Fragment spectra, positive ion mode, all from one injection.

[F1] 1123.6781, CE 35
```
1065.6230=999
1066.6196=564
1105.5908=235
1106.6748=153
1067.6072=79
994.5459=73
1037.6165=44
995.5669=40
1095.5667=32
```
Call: Tentatively Aureobasidin A, CCC(C)C1NC(=O)C2CCCN2C(=O)C(Cc2ccccc2)N(C)C(=O)C(Cc2ccccc2)NC(=O)C(C(C)C)N(C)C(=O)C(C(C)CC)OC(=O)C(C(C)(C)O)N(C)C(=O)C(CC(C)C)NC(=O)C(C(C)C)N(C)C1=O or a related isomer (C60H92N8O11, [M+Na]+). (p = 0.60). RT = 51.7 min.
Peak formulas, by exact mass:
  994.5459 = C54H77N5NaO11+
  1065.6230 = C58H86N6NaO11+
  1066.6196 = C57H85N7NaO11+
  1067.6072 = C56H84N8NaO11+
Ranked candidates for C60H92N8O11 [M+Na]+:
  0.16 Aureobasidin A, CCC(C)C1NC(=O)C2CCCN2C(=O)C(Cc2ccccc2)N(C)C(=O)C(Cc2ccccc2)NC(=O)C(C(C)C)N(C)C(=O)C(C(C)CC)OC(=O)C(C(C)(C)O)N(C)C(=O)C(CC(C)C)NC(=O)C(C(C)C)N(C)C1=O
  0.84 not listed

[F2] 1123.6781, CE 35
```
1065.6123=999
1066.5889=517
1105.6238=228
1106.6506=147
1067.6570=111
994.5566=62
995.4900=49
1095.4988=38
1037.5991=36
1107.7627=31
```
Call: Tentatively Aureobasidin A, CCC(C)C1NC(=O)C2CCCN2C(=O)C(Cc2ccccc2)N(C)C(=O)C(Cc2ccccc2)NC(=O)C(C(C)C)N(C)C(=O)C(C(C)CC)OC(=O)C(C(C)(C)O)N(C)C(=O)C(CC(C)C)NC(=O)C(C(C)C)N(C)C1=O or a related isomer (C60H92N8O11, [M+Na]+). A better scan would help confirm this. (p = 0.68). RT = 51.6 min.
Peak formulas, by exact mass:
  1106.6506 = C60H89N7NaO11+
Ranked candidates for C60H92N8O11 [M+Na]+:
  0.68 Aureobasidin A, CCC(C)C1NC(=O)C2CCCN2C(=O)C(Cc2ccccc2)N(C)C(=O)C(Cc2ccccc2)NC(=O)C(C(C)C)N(C)C(=O)C(C(C)CC)OC(=O)C(C(C)(C)O)N(C)C(=O)C(CC(C)C)NC(=O)C(C(C)C)N(C)C1=O
  0.32 not listed

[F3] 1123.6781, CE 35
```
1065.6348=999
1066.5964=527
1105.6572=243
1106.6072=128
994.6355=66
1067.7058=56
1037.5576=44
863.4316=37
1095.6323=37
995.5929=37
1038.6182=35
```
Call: Tentatively Aureobasidin A, CCC(C)C1NC(=O)C2CCCN2C(=O)C(Cc2ccccc2)N(C)C(=O)C(Cc2ccccc2)NC(=O)C(C(C)C)N(C)C(=O)C(C(C)CC)OC(=O)C(C(C)(C)O)N(C)C(=O)C(CC(C)C)NC(=O)C(C(C)C)N(C)C1=O or a related isomer (C60H92N8O11, [M+Na]+). (p = 0.60). RT = 51.6 min.
Peak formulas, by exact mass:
  994.6355 = C55H85N7NaO8+
  1105.6572 = C60H90N8NaO10+

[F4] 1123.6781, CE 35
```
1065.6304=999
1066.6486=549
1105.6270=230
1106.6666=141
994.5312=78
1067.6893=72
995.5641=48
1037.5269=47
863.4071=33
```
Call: Ion C60H92N8NaO11+, likely [M+Na]+ of C60H92N8O11; structure open. A better scan would help confirm this. (p = 0.81). RT = 51.7 min.
Peak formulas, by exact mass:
  994.5312 = C52H73N7NaO11+
Ranked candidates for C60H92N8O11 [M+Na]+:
  0.29 Aureobasidin A, CCC(C)C1NC(=O)C2CCCN2C(=O)C(Cc2ccccc2)N(C)C(=O)C(Cc2ccccc2)NC(=O)C(C(C)C)N(C)C(=O)C(C(C)CC)OC(=O)C(C(C)(C)O)N(C)C(=O)C(CC(C)C)NC(=O)C(C(C)C)N(C)C1=O
  0.71 not listed

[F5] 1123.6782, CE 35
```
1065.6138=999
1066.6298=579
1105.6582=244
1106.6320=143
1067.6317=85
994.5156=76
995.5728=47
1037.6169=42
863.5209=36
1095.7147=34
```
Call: Tentatively Aureobasidin A, CCC(C)C1NC(=O)C2CCCN2C(=O)C(Cc2ccccc2)N(C)C(=O)C(Cc2ccccc2)NC(=O)C(C(C)C)N(C)C(=O)C(C(C)CC)OC(=O)C(C(C)(C)O)N(C)C(=O)C(CC(C)C)NC(=O)C(C(C)C)N(C)C1=O or a related isomer (C60H92N8O11, [M+Na]+). A better scan would help confirm this. (p = 0.66). RT = 51.6 min.
Peak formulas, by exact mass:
  1105.6582 = C60H90N8NaO10+
Ranked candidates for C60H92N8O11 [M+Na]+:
  0.14 Aureobasidin A, CCC(C)C1NC(=O)C2CCCN2C(=O)C(Cc2ccccc2)N(C)C(=O)C(Cc2ccccc2)NC(=O)C(C(C)C)N(C)C(=O)C(C(C)CC)OC(=O)C(C(C)(C)O)N(C)C(=O)C(CC(C)C)NC(=O)C(C(C)C)N(C)C1=O
  0.86 not listed

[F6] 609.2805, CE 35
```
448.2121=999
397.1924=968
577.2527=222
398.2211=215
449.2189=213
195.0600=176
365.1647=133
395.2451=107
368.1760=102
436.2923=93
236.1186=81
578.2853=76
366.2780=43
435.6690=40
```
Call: Ion C33H41N2O9+, likely [M+H]+ of C33H40N2O9; structure open. A better scan would help confirm this. (p = 0.74). RT = 51.7 min.
Peak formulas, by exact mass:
  195.0600 = C5H11N2O6+
  366.2780 = C25H36NO+
  448.2121 = C27H30NO5+
  577.2527 = C32H37N2O8+
Ranked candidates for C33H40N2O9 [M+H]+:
  0.23 Reserpine, COC(=O)C1C2CC3c4[nH]c5cc(OC)ccc5c4CCN3CC2CC(OC(=O)c2cc(OC)c(OC)c(OC)c2)C1OC
  0.19 Methoserpidine, COC(=O)C1C2CC3c4[nH]c5ccc(OC)cc5c4CCN3CC2CC(OC(=O)c2cc(OC)c(OC)c(OC)c2)C1OC
  0.04 COC(=O)C1=C(OC)C(OC(=O)c2cc(OC)c(OC)c(OC)c2)CC2CN3CCC4c5ccc(OC)cc5NC4C3CC12
  0.54 not listed

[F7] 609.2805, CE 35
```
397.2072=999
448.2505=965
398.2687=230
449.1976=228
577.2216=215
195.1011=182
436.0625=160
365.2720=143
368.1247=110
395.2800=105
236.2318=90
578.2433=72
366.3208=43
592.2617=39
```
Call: Tentatively Reserpine, COC(=O)C1C2CC3c4[nH]c5cc(OC)ccc5c4CCN3CC2CC(OC(=O)c2cc(OC)c(OC)c(OC)c2)C1OC (C33H40N2O9, [M+H]+). (p = 0.56). RT = 51.7 min.
Peak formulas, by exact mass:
  195.1011 = C11H15O3+
  398.2687 = C25H36NO3+
  449.1976 = C27H29O6+
  578.2433 = C32H36NO9+
Ranked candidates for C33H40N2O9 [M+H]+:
  0.56 Reserpine, COC(=O)C1C2CC3c4[nH]c5cc(OC)ccc5c4CCN3CC2CC(OC(=O)c2cc(OC)c(OC)c(OC)c2)C1OC
  0.07 Methoserpidine, COC(=O)C1C2CC3c4[nH]c5ccc(OC)cc5c4CCN3CC2CC(OC(=O)c2cc(OC)c(OC)c(OC)c2)C1OC
  0.37 not listed

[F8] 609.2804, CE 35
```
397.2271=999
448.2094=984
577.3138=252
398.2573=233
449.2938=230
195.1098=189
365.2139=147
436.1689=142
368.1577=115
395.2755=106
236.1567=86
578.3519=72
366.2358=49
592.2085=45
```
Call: Ion C33H41N2O9+, likely [M+H]+ of C33H40N2O9; structure open. A better scan would help confirm this. (p = 0.73). RT = 51.7 min.
Peak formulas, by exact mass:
  397.2271 = C27H29N2O+
  448.2094 = C27H30NO5+
Ranked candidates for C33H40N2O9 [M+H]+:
  0.23 Reserpine, COC(=O)C1C2CC3c4[nH]c5cc(OC)ccc5c4CCN3CC2CC(OC(=O)c2cc(OC)c(OC)c(OC)c2)C1OC
  0.19 Methoserpidine, COC(=O)C1C2CC3c4[nH]c5ccc(OC)cc5c4CCN3CC2CC(OC(=O)c2cc(OC)c(OC)c(OC)c2)C1OC
  0.04 COC(=O)C1=C(OC)C(OC(=O)c2cc(OC)c(OC)c(OC)c2)CC2CN3CCC4c5ccc(OC)cc5NC4C3CC12
  0.54 not listed

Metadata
Organism listed for the study: Cucurbita maxima
Mass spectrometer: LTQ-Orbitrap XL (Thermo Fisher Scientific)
Sample: treatment: raw; organism: Cucurbita maxima; tissue: fruit; isolate: KDRI2022_SE67_CM0001
Project: LC-MS analysis of boiled squash
